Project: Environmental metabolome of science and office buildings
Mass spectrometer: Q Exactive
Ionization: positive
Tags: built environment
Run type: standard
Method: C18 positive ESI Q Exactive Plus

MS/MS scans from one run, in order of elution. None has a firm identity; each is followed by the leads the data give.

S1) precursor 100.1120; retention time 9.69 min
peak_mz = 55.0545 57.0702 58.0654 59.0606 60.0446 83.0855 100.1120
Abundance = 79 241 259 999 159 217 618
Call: Losses from the precursor: NH3 to 83.0855, C3H6 to 58.0654. Assigned ions: 58.0654 C3H8N+, 57.0702 C4H9+. Ion C6H14N+, likely [M+H]+ of C6H13N; structure open.

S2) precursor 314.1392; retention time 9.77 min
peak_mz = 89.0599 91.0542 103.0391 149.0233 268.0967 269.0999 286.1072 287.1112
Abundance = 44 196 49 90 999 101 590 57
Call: Losses from the precursor: C2H4 to 286.1072, C2H6O to 268.0967. Fragment formulas: 286.1072 C16H16NO4+, 268.0967 C16H14NO3+. [M+H]+ of C18H19NO4; probably Coumarin 314, CCOC(=O)c1cc2cc3c4c(c2oc1=O)CCCN4CCC3 or a near isomer. Likely class: Coumarins and derivatives. Confidence 0.80.
Chance of each structure for C18H19NO4 [M+H]+: Coumarin 314, CCOC(=O)c1cc2cc3c4c(c2oc1=O)CCCN4CCC3, p=0.45; none of these, p=0.55

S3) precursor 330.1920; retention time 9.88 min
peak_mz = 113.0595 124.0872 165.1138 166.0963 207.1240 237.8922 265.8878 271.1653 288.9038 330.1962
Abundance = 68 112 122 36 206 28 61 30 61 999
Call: By mass alone: 165.1138 C8H13N4+, 124.0872 C6H10N3+, 113.0595 C6H9O2+. Ranked ion formulas (unconfirmed): C17H24N5O2+ (score 0.14, explains 68%).

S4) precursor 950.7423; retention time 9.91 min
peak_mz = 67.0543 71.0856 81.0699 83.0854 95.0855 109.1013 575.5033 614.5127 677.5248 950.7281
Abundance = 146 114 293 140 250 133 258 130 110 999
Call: By mass alone: 109.1013 C8H13+, 95.0855 C7H11+, 83.0854 C6H11+, 81.0699 C6H9+, 71.0856 C5H11+, 67.0543 C5H7+.

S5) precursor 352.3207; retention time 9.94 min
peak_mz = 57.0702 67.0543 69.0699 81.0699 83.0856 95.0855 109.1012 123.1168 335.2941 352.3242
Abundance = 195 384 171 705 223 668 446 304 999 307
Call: Losses from the precursor: NH3 to 335.2941. Fragments: 335.2941 C22H39O2+, 109.1012 C8H13+, 95.0855 C7H11+, 81.0699 C6H9+. A weak lead: FA 22:3, C22H38O2, [M+NH4]+. Confidence 0.50.

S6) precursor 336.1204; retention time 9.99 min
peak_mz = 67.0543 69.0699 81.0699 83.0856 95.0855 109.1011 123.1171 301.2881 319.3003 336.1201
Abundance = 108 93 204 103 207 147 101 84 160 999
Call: [M+Na]+ of C18H19NO4; best candidate, uncertain: Coumarin 314, CCOC(=O)c1cc2cc3c4c(c2oc1=O)CCCN4CCC3. This ion alone may not settle the call. Confidence 0.52.

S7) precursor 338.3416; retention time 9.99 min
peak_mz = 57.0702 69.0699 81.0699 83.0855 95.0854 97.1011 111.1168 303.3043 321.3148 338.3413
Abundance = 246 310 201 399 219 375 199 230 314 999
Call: Losses from the precursor: NH3 to 321.3148, H2O + NH3 to 303.3043. Main product ions: 321.3148 C22H41O+, 303.3043 C22H39+, 97.1011 C7H13+, 83.0855 C6H11+, 69.0699 C5H9+, 57.0702 C4H9+. Ion C22H44NO+, likely [M+H]+ of C22H43NO; structure open. Likely class: Fatty Acyls. Confidence 0.95.

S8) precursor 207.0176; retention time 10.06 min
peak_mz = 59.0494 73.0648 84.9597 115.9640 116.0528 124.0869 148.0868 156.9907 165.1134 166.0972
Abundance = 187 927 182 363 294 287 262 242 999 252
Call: By mass alone: 59.0494 C3H7O+.

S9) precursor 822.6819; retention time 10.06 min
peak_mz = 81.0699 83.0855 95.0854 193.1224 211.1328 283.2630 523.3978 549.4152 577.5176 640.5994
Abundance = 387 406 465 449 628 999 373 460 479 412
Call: Assigned ions: 577.5176 C37H69O4+, 549.4152 C33H57O6+, 283.2630 C18H35O2+, 211.1328 C12H19O3+, 193.1224 C12H17O2+, 95.0854 C7H11+. Ion formula probably C49H92NO8+.

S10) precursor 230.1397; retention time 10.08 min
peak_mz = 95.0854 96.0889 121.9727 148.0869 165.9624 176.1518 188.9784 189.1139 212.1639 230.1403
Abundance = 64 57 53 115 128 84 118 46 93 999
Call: Ion formula C12H16N5+; adduct and structure open. This ion alone may not settle the call.

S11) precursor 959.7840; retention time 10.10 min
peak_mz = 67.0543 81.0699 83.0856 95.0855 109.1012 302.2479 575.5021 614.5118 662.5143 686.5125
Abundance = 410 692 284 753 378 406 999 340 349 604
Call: By mass alone: 109.1012 C8H13+, 95.0855 C7H11+, 83.0856 C6H11+, 81.0699 C6H9+, 67.0543 C5H7+.

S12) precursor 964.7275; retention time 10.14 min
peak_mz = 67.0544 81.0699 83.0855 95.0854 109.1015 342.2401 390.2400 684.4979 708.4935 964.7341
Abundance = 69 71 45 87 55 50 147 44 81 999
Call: By mass alone: 109.1015 C8H13+, 95.0854 C7H11+, 83.0855 C6H11+, 81.0699 C6H9+, 67.0544 C5H7+.

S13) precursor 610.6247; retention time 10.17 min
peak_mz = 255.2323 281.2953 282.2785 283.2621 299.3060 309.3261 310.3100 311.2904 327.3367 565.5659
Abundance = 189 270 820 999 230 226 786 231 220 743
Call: Losses from the precursor: C2H7N to 565.5659. Ranked ion formulas (unconfirmed): C38H80N3O2+ (score 0.42, explains 70%).

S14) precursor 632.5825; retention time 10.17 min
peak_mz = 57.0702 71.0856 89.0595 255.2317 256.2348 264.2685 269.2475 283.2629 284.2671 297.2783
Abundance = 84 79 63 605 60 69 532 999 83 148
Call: Assigned ions: 297.2783 C19H37O2+, 283.2629 C18H35O2+, 269.2475 C17H33O2+, 255.2317 C16H31O2+. Ion C37H78NO6+, likely [M+NH4]+ of C37H74O6; structure open. Confidence 0.82.
Chance of each structure for C37H74O6 [M+NH4]+: CCCCCCCCCCCCCCCCCCCCCCCCCCCCC(=O)OCCOCCOCCOCCO (in silico), p=0.14; CCCCCCCCCCCCCCCC(=O)OCCOCCOCCOCCOCCCCCCCCCCCCC, p=0.09; none of these, p=0.77

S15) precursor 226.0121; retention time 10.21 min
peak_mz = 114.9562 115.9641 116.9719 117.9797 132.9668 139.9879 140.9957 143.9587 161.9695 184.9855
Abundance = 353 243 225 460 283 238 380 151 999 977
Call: Reads as inorganic or metal-containing ion. Confidence 0.80.

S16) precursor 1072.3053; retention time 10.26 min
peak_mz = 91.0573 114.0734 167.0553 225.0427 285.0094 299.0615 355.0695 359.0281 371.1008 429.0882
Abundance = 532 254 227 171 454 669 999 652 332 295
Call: Reads as siloxane background ion. Confidence 0.95.

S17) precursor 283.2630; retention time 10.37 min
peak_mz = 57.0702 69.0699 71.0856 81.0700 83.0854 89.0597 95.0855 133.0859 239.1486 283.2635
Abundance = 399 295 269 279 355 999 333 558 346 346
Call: Fragment formulas: 95.0855 C7H11+, 83.0854 C6H11+, 69.0699 C5H9+, 57.0702 C4H9+. A weak lead: FA 18:1, C18H34O2, [M+H]+. Confidence 0.50.

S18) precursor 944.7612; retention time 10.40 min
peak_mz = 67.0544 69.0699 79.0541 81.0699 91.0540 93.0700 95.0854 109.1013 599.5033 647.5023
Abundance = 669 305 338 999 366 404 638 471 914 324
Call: By mass alone: 109.1013 C8H13+, 95.0854 C7H11+, 93.0700 C7H9+, 91.0540 C7H7+, 81.0699 C6H9+, 79.0541 C6H7+, 69.0699 C5H9+, 67.0544 C5H7+. Possible markers: 91.0540 (benzyl or tropylium).

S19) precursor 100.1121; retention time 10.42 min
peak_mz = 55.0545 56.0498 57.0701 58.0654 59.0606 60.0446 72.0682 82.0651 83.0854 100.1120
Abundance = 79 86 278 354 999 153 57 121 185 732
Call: Losses from the precursor: NH3 to 83.0854, C3H6 to 58.0654. Ion C6H14N+, likely [M+H]+ of C6H13N; structure open.

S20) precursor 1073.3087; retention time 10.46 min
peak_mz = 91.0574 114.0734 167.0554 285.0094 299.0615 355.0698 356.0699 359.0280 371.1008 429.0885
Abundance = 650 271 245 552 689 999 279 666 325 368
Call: Reads as siloxane background ion. Confidence 0.95.

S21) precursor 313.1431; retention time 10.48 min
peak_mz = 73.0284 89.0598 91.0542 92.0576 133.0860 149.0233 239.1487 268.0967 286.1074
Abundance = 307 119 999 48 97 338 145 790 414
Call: Assigned ions: 149.0233 C8H5O3+, 91.0542 C7H7+, 73.0284 C3H5O2+. [M+H]+ of C19H20O4; a weak lead is Benzyl butyl phthalate, CCCCOC(=O)c1ccccc1C(=O)OCc1ccccc1 or something close to it. Likely class: Benzene and substituted derivatives. Confidence 0.69.
Chance of each structure for C19H20O4 [M+H]+: Benzyl butyl phthalate, CCCCOC(=O)c1ccccc1C(=O)OCc1ccccc1, p=0.69; none of these, p=0.31

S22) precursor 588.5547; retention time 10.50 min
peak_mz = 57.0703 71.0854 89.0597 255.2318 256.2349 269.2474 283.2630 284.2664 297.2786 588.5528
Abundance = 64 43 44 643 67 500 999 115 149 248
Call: Main product ions: 283.2630 C18H35O2+, 269.2474 C17H33O2+, 255.2318 C16H31O2+. A weak lead: MG 32:0;O, C35H70O5, [M+NH4]+. Confidence 0.54.

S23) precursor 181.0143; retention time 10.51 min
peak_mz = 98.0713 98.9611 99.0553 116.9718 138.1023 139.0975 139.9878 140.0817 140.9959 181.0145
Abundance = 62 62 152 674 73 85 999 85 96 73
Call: Probably not a sample metabolite as such: nickel adduct ion, NiC6H9N3+. Confidence 0.73.

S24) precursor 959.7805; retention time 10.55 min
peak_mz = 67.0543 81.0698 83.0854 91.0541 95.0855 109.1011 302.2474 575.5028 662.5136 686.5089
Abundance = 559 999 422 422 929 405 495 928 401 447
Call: By mass alone: 109.1011 C8H13+, 95.0855 C7H11+, 91.0541 C7H7+, 83.0854 C6H11+, 81.0698 C6H9+, 67.0543 C5H7+. Possible markers: 91.0541 (benzyl or tropylium).

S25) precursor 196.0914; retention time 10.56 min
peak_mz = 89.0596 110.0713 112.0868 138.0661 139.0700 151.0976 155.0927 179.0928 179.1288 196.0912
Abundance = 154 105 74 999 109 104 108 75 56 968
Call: By mass alone: 112.0868 C5H10N3+, 110.0713 C5H8N3+.

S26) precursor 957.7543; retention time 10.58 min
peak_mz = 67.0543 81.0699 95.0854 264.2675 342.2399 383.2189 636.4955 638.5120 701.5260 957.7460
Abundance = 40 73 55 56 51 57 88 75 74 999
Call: By mass alone: 95.0854 C7H11+, 81.0699 C6H9+, 67.0543 C5H7+.

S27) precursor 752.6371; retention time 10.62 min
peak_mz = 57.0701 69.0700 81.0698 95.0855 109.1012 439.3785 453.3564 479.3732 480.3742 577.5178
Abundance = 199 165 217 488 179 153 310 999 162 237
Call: Fragments: 577.5178 C37H69O4+, 479.3732 C29H51O5+, 453.3564 C27H49O5+, 95.0855 C7H11+, 81.0698 C6H9+, 57.0701 C4H9+. Ion formula probably C45H86NO7+.

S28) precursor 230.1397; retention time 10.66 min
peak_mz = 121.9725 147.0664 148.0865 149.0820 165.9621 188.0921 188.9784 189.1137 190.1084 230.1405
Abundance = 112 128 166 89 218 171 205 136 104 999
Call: Losses from the precursor: C3H6 to 188.0921. Ion formula C12H16N5+; adduct and structure open. This ion alone may not settle the call. Confidence 0.94.

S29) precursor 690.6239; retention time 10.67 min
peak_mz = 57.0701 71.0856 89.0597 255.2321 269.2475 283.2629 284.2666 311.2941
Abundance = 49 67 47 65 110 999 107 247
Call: Ranked ion formulas (unconfirmed): C40H84NO7+ (score 0.86, explains 88%). If C40H84NO7+: peaks explained: 311.2941 C20H39O2+, 283.2629 C18H35O2+, 269.2475 C17H33O2+.

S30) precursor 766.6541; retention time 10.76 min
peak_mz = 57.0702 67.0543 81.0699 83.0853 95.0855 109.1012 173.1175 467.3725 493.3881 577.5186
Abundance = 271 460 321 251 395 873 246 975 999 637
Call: Main product ions: 493.3881 C30H53O5+, 467.3725 C28H51O5+, 109.1012 C8H13+. Ion formula probably C46H88NO7+.

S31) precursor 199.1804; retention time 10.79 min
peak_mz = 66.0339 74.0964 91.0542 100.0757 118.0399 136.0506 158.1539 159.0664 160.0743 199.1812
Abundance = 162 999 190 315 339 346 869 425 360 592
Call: Ion formula C11H23N2O+; adduct and structure open. Likely class: Organic carbonic acids and derivatives. This scan alone may not settle the call. Confidence 0.97.

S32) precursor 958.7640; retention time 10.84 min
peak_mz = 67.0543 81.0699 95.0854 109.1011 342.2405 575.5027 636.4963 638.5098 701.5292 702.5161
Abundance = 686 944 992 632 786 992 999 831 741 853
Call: By mass alone: 109.1011 C8H13+, 95.0854 C7H11+, 81.0699 C6H9+, 67.0543 C5H7+.

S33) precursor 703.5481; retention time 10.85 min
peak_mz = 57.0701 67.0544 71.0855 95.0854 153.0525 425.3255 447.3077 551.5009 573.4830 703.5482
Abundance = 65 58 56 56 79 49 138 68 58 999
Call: Fragment formulas: 447.3077 C25H44NaO5+, 153.0525 C6H10NaO3+. Ion formula probably C41H76NaO7+. Confidence 0.57.

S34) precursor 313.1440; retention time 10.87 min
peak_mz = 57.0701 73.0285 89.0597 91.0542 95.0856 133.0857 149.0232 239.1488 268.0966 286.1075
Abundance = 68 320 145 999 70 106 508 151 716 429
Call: Main product ions: 149.0232 C8H5O3+, 91.0542 C7H7+, 73.0285 C3H5O2+. [M+H]+ of C19H20O4; a weak lead is Benzyl butyl phthalate, CCCCOC(=O)c1ccccc1C(=O)OCc1ccccc1 or something close to it. Likely class: Benzene and substituted derivatives. Confidence 0.69.
Chance of each structure for C19H20O4 [M+H]+: Benzyl butyl phthalate, CCCCOC(=O)c1ccccc1C(=O)OCc1ccccc1, p=0.69; none of these, p=0.31
